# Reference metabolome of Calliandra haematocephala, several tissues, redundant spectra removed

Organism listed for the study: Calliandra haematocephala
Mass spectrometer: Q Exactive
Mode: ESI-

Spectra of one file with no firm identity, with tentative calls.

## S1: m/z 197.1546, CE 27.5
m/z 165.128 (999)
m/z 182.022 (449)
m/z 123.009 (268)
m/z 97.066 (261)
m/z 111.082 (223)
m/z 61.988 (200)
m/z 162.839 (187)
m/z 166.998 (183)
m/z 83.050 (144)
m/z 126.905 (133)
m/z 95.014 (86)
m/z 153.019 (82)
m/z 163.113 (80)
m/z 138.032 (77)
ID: Mass differences fit CH4O to 165.128. Small ions: 165.128 C11H17O-, 111.082 C7H11O-, 97.066 C6H9O-, 83.050 C5H7O-. No formula scored well. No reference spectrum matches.

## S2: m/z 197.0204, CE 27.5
m/z 197.020 (999) (C7H5N2O5- (precursor))
m/z 182.022 (123)
m/z 123.009 (83)
m/z 150.020 (81)
m/z 180.018 (74) (C7H4N2O4-•)
m/z 109.029 (48) (C6H5O2- (loss of CN2O3))
m/z 166.999 (44)
m/z 78.035 (38) (C5H4N- (loss of C2HNO5))
m/z 104.014 (37)
m/z 133.017 (37)
m/z 120.009 (35)
m/z 179.011 (34)
m/z 162.839 (32)
m/z 95.014 (31) (C5H3O2- (loss of C2H2N2O3))
ID: The ion is C7H5N2O5-. Confidence 0.99.

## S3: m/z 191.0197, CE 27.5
m/z 111.009 (999) (C5H3O3- (loss of CH4O4))
m/z 85.029 (675) (C4H5O2- (loss of C2H2O5))
m/z 87.009 (331) (C3H3O3- (loss of C3H4O4))
m/z 73.029 (160) (C3H5O2- (loss of C3H2O5))
m/z 59.014 (157) (C2H3O2- acetate or sugar cross-ring ion)
m/z 173.009 (128) (C6H5O6- (loss of H2O))
m/z 72.993 (109) (C2HO3- (loss of C4H6O4))
m/z 93.035 (100)
m/z 117.019 (100) (C4H5O4- (loss of C2H2O3))
m/z 129.019 (99) (C5H5O4- (loss of CH2O3))
m/z 191.021 (83) (C6H7O7- (precursor))
m/z 57.034 (77) (C3H5O- (loss of C3H2O6))
m/z 154.999 (74)
m/z 71.014 (66) (C3H3O2- (loss of C3H4O5))
ID: Likely Citric acid, O=C(O)CC(O)(CC(=O)O)C(=O)O (C6H8O7, [M-H]-). Confidence 0.89.
Ranked candidates for C6H8O7 [M-H]-: Citric acid, O=C(O)CC(O)(CC(=O)O)C(=O)O: 89% | none of these: 11%

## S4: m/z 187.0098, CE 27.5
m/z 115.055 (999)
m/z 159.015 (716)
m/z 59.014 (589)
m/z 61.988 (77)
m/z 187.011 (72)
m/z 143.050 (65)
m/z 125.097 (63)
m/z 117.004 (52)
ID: Mass differences fit CO to 159.015. No formula scored well. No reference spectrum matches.

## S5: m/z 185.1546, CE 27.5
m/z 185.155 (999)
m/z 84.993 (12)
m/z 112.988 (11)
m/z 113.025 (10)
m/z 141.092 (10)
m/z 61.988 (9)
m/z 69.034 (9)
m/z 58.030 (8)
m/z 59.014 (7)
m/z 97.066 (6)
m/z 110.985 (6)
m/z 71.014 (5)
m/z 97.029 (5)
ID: The ion is C11H21O2-.

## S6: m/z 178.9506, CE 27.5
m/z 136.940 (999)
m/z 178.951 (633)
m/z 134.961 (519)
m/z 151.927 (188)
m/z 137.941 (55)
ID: Likely inorganic or metal-containing ion. Confidence 0.80.

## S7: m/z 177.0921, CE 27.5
m/z 177.092 (999) (C11H13O2- (precursor))
m/z 162.032 (158)
m/z 133.030 (85) (C8H5O2- (loss of C3H8))
m/z 148.053 (40) (C9H8O2-•)
m/z 71.014 (39) (C3H3O2- (loss of C8H10))
m/z 59.014 (32) (C2H3O2- (loss of C9H10))
m/z 149.025 (32)
m/z 121.030 (31) (C7H5O2- (loss of C4H8))
m/z 105.035 (30) (C7H5O- (loss of C4H8O))
m/z 108.022 (30) (C6H4O2-•)
m/z 134.037 (30) (C8H6O2-•)
m/z 87.009 (24)
m/z 133.066 (21) (C9H9O- (loss of C2H4O))
m/z 61.988 (18)
ID: The ion is C11H13O2-. Confidence 0.98.

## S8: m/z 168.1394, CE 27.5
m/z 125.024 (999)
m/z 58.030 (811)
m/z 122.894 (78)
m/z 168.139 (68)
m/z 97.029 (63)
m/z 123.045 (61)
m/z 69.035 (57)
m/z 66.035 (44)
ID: Small ions: 69.035 C4H5O-, 58.030 C2H4NO-. No formula scored well. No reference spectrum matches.

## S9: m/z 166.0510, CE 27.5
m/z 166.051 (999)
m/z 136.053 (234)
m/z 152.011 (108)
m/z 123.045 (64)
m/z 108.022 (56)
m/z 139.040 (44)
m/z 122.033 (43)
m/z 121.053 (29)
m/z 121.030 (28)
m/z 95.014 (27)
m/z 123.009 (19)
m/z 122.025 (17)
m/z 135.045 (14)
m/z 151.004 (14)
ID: C8H8NO3-; most likely C8H9NO3 as [M-H]-. No structure assigned.

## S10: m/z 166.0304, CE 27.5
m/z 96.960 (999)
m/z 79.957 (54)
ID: Likely inorganic or metal-containing ion. Confidence 0.65.

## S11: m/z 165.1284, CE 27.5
m/z 121.030 (999)
m/z 165.128 (838) (C11H17O- (precursor))
m/z 111.082 (508) (C7H11O- (loss of C4H6))
m/z 97.066 (491) (C6H9O- (loss of C5H8))
m/z 83.050 (327) (C5H7O- (loss of C6H10))
m/z 57.034 (175) (C3H5O- (loss of C8H12))
m/z 95.050 (173) (C6H7O- (loss of C5H10))
m/z 163.113 (165)
m/z 81.034 (162) (C5H5O- (loss of C6H12))
m/z 137.024 (116)
m/z 93.035 (105) (C6H5O- (loss of C5H12))
m/z 69.978 (95)
m/z 109.066 (77) (C7H9O- (loss of C4H8))
m/z 77.040 (71) (C6H5- (loss of C5H12O))
ID: C11H17O-; most likely C11H18O as [M-H]-. No structure assigned. Confidence 0.86.

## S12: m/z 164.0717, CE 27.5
m/z 147.045 (999) (C9H7O2- (loss of NH3))
m/z 164.072 (545) (C9H10NO2- (precursor))
m/z 121.030 (538) (C7H5O2- (loss of C2H5N))
m/z 72.009 (392) (C2H2NO2- (loss of C7H8))
m/z 87.009 (193)
m/z 105.019 (159)
m/z 120.054 (158)
m/z 137.025 (150)
m/z 75.009 (117)
m/z 135.045 (97) (C8H7O2- (loss of CH3N))
m/z 93.035 (67) (C6H5O- (loss of C3H5NO))
m/z 150.032 (61)
m/z 119.050 (52) (C8H7O- (loss of CH3NO))
ID: Best ion formula, uncertain: C9H10NO2-. The call may need more than this one scan. Confidence 0.84.

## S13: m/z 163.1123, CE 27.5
m/z 163.113 (999) (C11H15O- (precursor))
m/z 119.050 (952) (C8H7O- (loss of C3H8))
m/z 120.053 (49)
ID: C11H15O-; most likely C11H16O as [M-H]-. No structure assigned. Confidence 0.89.

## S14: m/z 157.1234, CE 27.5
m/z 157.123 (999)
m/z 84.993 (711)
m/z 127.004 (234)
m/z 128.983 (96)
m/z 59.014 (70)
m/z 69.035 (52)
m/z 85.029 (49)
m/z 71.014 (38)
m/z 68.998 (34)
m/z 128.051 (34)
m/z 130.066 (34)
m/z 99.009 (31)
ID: Small ions: 85.029 C4H5O2-, 71.014 C3H3O2-, 69.035 C4H5O-, 59.014 C2H3O2-. No formula scored well. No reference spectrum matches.

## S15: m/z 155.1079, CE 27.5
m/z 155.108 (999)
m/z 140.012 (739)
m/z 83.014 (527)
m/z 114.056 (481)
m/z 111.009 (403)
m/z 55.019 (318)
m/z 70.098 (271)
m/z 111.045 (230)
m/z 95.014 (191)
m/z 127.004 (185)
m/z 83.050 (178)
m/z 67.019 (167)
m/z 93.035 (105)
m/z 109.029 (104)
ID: C9H15O2-; most likely C9H16O2 as [M-H]-. No structure assigned.
